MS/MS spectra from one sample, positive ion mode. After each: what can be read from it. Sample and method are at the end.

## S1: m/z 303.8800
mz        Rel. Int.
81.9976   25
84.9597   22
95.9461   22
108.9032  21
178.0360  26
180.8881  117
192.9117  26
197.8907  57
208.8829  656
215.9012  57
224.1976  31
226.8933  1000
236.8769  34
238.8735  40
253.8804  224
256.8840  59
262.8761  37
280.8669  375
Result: Likely inorganic or metal-containing ion. It comes off at 12.2 min.

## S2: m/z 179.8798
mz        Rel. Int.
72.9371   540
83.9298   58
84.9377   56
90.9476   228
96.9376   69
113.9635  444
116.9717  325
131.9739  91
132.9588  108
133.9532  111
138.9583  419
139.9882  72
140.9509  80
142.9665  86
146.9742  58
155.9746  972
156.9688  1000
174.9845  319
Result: Likely inorganic or metal-containing ion. It comes off at 12.2 min.

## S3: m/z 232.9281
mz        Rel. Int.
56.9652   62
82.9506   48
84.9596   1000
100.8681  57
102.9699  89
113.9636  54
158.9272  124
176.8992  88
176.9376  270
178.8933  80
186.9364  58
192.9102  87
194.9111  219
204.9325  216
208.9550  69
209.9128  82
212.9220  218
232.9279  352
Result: Likely inorganic or metal-containing ion. It comes off at 12.2 min.

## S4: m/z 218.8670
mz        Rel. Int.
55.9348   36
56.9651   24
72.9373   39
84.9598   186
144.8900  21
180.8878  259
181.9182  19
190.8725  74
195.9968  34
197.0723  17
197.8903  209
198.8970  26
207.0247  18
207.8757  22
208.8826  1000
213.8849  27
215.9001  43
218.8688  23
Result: Likely inorganic or metal-containing ion. It comes off at 12.3 min.

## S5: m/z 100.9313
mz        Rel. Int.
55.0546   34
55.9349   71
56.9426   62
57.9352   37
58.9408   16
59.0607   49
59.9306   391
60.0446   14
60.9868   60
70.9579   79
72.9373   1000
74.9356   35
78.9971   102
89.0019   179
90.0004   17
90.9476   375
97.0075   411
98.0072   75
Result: Likely inorganic or metal-containing ion. It comes off at 12.3 min.

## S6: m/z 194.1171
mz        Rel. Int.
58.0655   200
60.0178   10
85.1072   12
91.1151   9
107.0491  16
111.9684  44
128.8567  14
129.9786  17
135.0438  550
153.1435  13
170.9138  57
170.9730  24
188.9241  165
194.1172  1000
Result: [M]+ of C11H16NO2; a weak lead is (4-carboxyphenyl)methyl-trimethylazanium, C[N+](C)(C)Cc1ccc(C(=O)O)cc1 or something close to it. It comes off at 12.3 min.
Fragment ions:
58.0655 C3H8N+
135.0438 C8H7O2+ (loss of C3H9N)
194.1172 C11H16NO2+ (precursor)
Possible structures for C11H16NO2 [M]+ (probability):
(4-carboxyphenyl)methyl-trimethylazanium, C[N+](C)(C)Cc1ccc(C(=O)O)cc1: 40%
(3-carboxyphenyl)methyl-trimethylazanium, C[N+](C)(C)Cc1cccc(C(=O)O)c1: 3%
something else: 57%

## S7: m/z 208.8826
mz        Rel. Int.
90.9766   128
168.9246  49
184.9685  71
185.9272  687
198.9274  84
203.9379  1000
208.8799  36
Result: Likely inorganic or metal-containing ion. It comes off at 12.3 min.

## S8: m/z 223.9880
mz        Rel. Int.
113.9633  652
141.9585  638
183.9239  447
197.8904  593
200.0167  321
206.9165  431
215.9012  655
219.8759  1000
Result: Likely inorganic or metal-containing ion. It comes off at 12.3 min.

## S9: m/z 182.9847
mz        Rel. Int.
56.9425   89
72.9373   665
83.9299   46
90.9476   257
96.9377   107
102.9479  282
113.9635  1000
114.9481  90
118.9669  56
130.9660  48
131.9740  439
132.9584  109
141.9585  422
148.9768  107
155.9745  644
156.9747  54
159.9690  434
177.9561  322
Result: Likely inorganic or metal-containing ion. It comes off at 12.3 min.

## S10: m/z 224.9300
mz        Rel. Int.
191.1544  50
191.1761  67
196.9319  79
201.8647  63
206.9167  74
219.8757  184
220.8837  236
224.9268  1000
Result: Likely inorganic or metal-containing ion. It comes off at 12.4 min.

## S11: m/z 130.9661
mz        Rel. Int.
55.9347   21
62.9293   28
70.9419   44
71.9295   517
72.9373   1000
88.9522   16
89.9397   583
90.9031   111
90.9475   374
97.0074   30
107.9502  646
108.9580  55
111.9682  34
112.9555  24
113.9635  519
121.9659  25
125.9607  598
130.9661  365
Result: Likely inorganic or metal-containing ion. It comes off at 12.4 min.

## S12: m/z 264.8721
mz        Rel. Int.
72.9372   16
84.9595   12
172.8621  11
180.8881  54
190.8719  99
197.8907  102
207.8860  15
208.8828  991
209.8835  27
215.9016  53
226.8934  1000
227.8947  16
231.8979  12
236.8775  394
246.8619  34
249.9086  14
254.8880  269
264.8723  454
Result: Likely inorganic or metal-containing ion. It comes off at 12.4 min.

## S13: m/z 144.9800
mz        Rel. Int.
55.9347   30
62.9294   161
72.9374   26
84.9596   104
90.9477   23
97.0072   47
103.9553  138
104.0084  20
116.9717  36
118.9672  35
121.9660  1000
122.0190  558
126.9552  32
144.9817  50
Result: Likely inorganic or metal-containing ion. It comes off at 12.4 min.

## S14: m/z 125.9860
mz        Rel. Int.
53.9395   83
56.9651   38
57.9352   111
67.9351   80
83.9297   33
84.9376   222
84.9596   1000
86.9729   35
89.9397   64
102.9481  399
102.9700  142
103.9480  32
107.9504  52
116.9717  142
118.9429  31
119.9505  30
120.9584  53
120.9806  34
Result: Likely inorganic or metal-containing ion. It comes off at 12.4 min.

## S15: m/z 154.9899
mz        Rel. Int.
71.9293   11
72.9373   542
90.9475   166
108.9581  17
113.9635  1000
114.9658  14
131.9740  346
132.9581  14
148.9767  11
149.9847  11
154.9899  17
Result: Likely inorganic or metal-containing ion. It comes off at 12.4 min.

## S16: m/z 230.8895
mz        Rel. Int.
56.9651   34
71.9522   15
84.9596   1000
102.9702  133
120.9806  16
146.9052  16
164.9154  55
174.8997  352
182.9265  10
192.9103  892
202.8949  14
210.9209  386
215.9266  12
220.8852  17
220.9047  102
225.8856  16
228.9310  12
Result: Likely inorganic or metal-containing ion. It comes off at 12.4 min.

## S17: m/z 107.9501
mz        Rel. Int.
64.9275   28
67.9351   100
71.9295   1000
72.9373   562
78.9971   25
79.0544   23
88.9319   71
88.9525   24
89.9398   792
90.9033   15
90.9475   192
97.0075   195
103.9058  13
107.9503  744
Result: Likely inorganic or metal-containing ion. It comes off at 12.4 min.

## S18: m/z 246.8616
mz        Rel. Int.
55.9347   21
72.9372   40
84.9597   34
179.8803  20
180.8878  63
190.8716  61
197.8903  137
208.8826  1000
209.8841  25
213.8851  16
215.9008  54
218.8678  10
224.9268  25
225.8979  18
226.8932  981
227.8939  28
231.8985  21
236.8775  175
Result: Likely inorganic or metal-containing ion. It comes off at 12.5 min.

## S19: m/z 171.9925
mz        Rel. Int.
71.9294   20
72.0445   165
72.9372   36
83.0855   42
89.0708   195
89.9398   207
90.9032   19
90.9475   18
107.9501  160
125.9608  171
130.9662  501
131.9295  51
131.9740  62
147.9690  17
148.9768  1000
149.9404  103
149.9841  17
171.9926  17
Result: Likely inorganic or metal-containing ion. It comes off at 12.5 min.

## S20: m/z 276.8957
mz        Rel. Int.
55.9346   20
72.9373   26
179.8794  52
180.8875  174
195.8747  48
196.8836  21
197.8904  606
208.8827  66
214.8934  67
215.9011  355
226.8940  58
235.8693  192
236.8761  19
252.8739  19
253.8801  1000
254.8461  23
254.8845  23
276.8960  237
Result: Likely inorganic or metal-containing ion. It comes off at 12.5 min.

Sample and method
Species: Mus musculus
Mass spectrometer: Q Exactive
Preparation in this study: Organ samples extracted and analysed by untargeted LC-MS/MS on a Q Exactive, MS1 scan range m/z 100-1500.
Sex: female
Material: lung
Title: ABX 3D Mouse Plates 22-28
Keywords: 3DMouse
Accession: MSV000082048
